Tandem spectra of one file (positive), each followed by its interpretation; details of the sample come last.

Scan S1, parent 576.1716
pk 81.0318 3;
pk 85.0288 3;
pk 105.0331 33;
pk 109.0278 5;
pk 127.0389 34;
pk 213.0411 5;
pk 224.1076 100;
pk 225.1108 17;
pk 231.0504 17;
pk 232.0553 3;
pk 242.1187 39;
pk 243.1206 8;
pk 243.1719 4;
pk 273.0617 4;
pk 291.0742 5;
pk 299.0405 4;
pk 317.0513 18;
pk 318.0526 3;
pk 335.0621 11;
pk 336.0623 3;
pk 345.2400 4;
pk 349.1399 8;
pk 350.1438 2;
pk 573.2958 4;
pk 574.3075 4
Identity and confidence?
Ion C27H30NO13+, likely [M+H]+ of C27H29NO13; structure open. tR 3.3 min.
Fragment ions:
  105.0331 = C7H5O+
  109.0278 = C6H5O2+
  127.0389 = C6H7O3+
  224.1076 = C15H14NO+
  231.0504 = C9H11O7+
  299.0405 = C12H11O9+
  317.0513 = C12H13O10+
  335.0621 = C12H15O11+

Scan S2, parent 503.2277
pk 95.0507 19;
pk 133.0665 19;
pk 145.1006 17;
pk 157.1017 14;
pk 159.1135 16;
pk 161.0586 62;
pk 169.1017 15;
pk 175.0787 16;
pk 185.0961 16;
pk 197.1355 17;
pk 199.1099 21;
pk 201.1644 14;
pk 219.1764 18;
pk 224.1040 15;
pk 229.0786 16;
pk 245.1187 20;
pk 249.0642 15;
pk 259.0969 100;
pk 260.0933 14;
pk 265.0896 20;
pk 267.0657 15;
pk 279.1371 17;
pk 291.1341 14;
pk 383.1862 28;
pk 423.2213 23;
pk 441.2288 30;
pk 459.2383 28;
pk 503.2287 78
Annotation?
Ion formula probably C27H35O9+. A better scan would help confirm this. tR 3.3 min.

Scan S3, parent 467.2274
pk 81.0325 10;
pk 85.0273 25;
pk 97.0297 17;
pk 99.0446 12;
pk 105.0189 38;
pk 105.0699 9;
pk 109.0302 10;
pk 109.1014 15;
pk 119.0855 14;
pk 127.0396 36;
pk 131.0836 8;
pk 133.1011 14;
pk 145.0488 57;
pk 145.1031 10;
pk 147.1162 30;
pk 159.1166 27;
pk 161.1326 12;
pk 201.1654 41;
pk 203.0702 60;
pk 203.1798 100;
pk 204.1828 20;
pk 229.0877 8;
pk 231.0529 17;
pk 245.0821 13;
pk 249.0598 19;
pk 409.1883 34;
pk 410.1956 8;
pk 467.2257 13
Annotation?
Ion formula probably C24H35O9+. tR 3.4 min.
Fragment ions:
  81.0325 = C5H5O+
  85.0273 = C4H5O2+
  99.0446 = C5H7O2+
  105.0189 = C3H5O4+
  105.0699 = C8H9+
  109.1014 = C8H13+
  119.0855 = C9H11+
  127.0396 = C6H7O3+
  133.1011 = C10H13+
  145.0488 = C6H9O4+
  147.1162 = C11H15+
  159.1166 = C12H15+
  161.1326 = C12H17+
  203.0702 = C12H11O3+
  203.1798 = C15H23+
  249.0598 = C9H13O8+
  467.2257 = C24H35O9+ precursor

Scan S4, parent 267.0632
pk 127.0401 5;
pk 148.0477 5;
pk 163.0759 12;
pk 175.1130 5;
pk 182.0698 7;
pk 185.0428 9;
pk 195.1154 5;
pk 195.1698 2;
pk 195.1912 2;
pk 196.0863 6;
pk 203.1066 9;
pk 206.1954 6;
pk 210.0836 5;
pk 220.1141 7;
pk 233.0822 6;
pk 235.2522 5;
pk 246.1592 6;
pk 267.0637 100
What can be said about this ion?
The ion is C14H12NaO4+. This ion alone may not settle the call. tR 3.3 min.

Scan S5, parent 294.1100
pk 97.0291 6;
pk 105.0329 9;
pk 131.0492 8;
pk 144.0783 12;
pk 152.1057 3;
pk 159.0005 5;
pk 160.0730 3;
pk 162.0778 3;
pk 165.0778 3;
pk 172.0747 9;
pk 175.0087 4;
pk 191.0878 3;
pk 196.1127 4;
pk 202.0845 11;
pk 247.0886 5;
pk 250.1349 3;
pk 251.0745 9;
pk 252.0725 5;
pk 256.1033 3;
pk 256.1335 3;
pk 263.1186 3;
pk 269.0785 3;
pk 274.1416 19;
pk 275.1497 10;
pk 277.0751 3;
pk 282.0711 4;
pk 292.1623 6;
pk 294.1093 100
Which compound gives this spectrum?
Ion formula probably C16H17NNaO3+. A better scan would help confirm this. tR 3.4 min.

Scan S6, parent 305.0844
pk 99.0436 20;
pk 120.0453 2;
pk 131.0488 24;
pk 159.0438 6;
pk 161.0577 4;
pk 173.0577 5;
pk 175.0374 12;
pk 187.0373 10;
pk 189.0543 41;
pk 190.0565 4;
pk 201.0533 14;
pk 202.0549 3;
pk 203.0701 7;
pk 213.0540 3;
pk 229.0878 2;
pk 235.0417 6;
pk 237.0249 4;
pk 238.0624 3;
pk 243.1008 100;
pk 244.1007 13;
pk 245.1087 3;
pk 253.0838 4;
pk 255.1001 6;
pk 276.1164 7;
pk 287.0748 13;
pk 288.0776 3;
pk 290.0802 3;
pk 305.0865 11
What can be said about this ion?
Formula candidates: C16H17O4S+ (score 0.49, explains 58%). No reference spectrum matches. tR 3.5 min.

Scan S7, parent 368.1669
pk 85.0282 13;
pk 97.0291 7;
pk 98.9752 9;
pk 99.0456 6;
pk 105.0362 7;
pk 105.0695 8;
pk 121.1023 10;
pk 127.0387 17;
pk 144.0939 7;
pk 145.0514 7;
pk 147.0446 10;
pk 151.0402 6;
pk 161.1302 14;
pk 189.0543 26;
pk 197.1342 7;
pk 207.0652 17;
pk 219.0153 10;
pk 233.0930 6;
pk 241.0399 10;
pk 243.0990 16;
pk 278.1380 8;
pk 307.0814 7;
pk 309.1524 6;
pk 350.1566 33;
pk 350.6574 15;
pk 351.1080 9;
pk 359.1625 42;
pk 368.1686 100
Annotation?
Neutral losses: H2O to 350.1566. Fragments with one fitting formula: 105.0695 C8H9+, 97.0291 C5H5O2+, 85.0282 C4H5O2+. No confident formula. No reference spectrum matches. tR 3.5 min.

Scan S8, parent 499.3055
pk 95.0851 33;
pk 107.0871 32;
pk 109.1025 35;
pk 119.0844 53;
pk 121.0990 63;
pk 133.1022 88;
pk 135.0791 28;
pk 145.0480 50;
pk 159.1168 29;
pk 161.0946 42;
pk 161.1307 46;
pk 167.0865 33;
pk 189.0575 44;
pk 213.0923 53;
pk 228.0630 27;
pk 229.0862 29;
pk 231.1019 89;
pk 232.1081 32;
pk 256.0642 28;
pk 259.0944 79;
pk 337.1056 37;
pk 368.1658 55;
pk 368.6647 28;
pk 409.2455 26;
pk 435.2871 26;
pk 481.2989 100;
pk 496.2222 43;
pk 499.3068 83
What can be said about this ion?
Ion formula probably C30H43O6+. A better scan would help confirm this. tR 3.5 min.

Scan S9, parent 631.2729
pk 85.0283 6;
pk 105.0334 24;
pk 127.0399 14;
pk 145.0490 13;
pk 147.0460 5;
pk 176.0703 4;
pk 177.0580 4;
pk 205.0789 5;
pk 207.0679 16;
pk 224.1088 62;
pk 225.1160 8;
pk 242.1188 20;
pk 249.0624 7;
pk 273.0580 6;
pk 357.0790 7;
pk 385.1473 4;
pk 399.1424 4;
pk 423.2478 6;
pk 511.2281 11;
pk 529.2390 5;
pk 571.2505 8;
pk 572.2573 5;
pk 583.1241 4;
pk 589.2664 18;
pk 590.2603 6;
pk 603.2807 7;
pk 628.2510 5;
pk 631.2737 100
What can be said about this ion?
Ion formula probably C31H44NaO12+. This ion alone may not settle the call. tR 3.3 min.

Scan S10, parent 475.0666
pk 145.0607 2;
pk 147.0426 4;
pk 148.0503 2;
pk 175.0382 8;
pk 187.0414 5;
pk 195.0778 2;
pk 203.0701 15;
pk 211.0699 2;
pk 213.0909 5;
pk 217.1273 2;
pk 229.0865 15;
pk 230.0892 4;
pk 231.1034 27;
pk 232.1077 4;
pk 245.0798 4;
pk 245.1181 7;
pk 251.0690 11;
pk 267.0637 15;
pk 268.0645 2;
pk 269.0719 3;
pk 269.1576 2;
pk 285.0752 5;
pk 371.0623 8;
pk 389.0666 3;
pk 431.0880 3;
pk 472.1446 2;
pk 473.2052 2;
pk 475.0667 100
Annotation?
Neutral losses: C3H2O3 to 389.0666. Fragments with one fitting formula: 145.0607 C5H9N2O3+. No confident formula. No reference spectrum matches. tR 3.4 min.

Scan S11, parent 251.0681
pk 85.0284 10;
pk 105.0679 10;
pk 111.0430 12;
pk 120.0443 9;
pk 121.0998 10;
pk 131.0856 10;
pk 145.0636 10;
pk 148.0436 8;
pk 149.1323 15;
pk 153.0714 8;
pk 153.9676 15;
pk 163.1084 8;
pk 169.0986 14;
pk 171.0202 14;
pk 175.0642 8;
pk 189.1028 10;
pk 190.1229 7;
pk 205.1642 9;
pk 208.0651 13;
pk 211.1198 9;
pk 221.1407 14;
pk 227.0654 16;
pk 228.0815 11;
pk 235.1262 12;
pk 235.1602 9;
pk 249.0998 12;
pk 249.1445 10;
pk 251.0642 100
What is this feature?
Fragments with one fitting formula: 131.0856 C10H11+, 85.0284 C4H5O2+. No confident formula. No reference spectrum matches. tR 3.3 min.

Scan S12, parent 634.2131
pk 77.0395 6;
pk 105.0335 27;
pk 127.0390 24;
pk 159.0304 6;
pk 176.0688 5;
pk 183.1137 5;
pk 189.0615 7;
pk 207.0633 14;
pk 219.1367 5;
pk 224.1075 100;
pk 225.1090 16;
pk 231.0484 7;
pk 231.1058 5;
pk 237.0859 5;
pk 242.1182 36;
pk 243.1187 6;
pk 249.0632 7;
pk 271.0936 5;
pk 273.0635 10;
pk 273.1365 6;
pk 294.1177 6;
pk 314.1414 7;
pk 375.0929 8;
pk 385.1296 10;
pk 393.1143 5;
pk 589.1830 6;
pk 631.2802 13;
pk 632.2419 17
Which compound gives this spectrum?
Ion formula probably C30H36NO14+. tR 3.4 min.
Fragment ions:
  105.0335 = C7H5O+
  127.0390 = C6H7O3+
  219.1367 = C14H19O2+
  224.1075 = C15H14NO+
  231.0484 = C9H11O7+
  242.1182 = C15H16NO2+
  273.0635 = C14H11NO5+•
  294.1177 = C11H20NO8+
  375.0929 = C15H19O11+
  385.1296 = C21H21O7+

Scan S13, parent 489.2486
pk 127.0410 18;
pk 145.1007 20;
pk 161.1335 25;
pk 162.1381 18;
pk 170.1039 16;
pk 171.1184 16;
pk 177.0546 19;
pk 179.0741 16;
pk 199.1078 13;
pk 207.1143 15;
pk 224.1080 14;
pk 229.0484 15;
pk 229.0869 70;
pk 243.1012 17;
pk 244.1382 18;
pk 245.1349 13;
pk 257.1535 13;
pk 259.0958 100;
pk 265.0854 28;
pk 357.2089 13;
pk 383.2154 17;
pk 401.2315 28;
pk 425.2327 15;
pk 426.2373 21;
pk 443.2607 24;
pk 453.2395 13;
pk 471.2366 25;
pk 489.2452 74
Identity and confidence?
Neutral losses: H2O to 471.2366, CH2O2 + H2O to 425.2327. Fragments with one fitting formula: 145.1007 C11H13+. No confident formula. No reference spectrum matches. tR 3.3 min.

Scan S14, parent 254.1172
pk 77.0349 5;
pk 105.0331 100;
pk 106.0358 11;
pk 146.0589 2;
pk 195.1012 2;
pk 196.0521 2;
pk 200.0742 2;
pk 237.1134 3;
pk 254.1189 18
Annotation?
Ion formula probably C16H16NO2+. A better scan would help confirm this. tR 3.4 min.
Fragment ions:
  105.0331 = C7H5O+ loss of C9H11NO
  254.1189 = C16H16NO2+ precursor

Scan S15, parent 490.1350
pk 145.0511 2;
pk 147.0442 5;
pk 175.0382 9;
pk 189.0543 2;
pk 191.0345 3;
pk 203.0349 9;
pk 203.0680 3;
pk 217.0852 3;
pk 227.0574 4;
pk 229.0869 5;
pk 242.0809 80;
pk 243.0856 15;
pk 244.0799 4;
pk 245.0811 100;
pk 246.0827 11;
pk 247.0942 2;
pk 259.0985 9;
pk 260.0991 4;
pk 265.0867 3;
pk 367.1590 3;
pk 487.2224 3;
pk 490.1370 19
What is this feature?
No confident formula. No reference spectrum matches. tR 3.5 min.

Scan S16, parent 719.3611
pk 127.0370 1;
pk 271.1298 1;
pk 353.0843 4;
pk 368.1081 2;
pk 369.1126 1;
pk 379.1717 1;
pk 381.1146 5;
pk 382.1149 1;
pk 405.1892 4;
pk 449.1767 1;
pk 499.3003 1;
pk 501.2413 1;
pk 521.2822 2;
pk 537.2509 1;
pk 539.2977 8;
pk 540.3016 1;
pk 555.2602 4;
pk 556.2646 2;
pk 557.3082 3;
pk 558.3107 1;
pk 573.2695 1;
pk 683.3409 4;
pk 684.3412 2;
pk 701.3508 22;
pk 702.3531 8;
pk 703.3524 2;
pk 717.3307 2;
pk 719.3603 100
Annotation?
Ion formula probably C36H56NaO13+. A better scan would help confirm this. tR 3.5 min.
Fragment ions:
  127.0370 = C4H8NaO3+
  353.0843 = C14H18NaO9+
  379.1717 = C18H28NaO7+
  381.1146 = C16H22NaO9+
  449.1767 = C21H30NaO9+
  499.3003 = C28H44NaO6+
  539.2977 = C30H44NaO7+ loss of C6H12O6
  557.3082 = C30H46NaO8+ loss of C6H10O5
  701.3508 = C36H54NaO12+ loss of H2O
  719.3603 = C36H56NaO13+ precursor

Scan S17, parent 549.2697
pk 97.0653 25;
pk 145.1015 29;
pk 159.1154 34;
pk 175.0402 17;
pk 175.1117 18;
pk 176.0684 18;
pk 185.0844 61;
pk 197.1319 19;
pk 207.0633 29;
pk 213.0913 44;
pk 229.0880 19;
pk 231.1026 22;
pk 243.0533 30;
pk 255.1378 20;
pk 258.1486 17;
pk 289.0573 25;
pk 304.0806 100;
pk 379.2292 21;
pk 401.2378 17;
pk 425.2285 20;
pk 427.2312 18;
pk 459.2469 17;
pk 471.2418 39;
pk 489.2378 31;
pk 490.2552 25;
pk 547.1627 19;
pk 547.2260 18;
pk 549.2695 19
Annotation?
The ion is C29H41O10+. A better scan would help confirm this. tR 3.4 min.

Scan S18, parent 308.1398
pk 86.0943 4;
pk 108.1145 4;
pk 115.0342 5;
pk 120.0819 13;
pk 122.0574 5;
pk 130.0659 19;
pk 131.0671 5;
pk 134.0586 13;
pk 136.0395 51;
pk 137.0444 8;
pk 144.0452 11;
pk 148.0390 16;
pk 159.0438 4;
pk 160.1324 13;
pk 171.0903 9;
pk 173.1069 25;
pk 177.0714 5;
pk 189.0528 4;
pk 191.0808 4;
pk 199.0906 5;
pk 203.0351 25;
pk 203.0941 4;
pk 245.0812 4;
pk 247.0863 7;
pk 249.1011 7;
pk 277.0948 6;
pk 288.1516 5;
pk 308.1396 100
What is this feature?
Ion formula probably C18H18N3O2+. A better scan would help confirm this. tR 3.3 min.
Fragment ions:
  130.0659 = C9H8N+ loss of C9H10N2O2
  136.0395 = C7H6NO2+ loss of C11H12N2
  144.0452 = C9H6NO+ loss of C9H12N2O
  148.0390 = C8H6NO2+ loss of C10H12N2
  159.0438 = C10H7O2+ loss of C8H11N3
  173.1069 = C11H13N2+ loss of C7H5NO2
  191.0808 = C10H11N2O2+ loss of C8H7N
  247.0863 = C16H11N2O+ loss of C2H7NO
  249.1011 = C16H13N2O+ loss of C2H5NO
  308.1396 = C18H18N3O2+ precursor

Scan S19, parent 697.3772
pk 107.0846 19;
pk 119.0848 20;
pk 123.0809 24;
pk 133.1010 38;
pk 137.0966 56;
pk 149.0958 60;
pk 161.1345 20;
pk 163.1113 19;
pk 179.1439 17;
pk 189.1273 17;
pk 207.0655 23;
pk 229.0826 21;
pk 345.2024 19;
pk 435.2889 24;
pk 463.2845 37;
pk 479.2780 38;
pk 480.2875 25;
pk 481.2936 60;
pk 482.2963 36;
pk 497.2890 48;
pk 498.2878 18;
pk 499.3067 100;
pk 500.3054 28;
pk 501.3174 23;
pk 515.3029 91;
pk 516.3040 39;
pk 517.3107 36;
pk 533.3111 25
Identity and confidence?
Neutral losses: C6H12O6 to 517.3107. Fragments with one fitting formula: 137.0966 C9H13O+, 133.1010 C10H13+, 123.0809 C8H11O+, 119.0848 C9H11+, 107.0846 C8H11+. No confident formula. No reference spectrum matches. tR 3.4 min.

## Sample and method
Source: Citrus sinensis
Acquired on: maXis 4G
Preparation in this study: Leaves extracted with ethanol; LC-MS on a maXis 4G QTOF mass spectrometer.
Method: maXis 4G LC-MS
Extract: ethanol
Material: leaf
Dataset: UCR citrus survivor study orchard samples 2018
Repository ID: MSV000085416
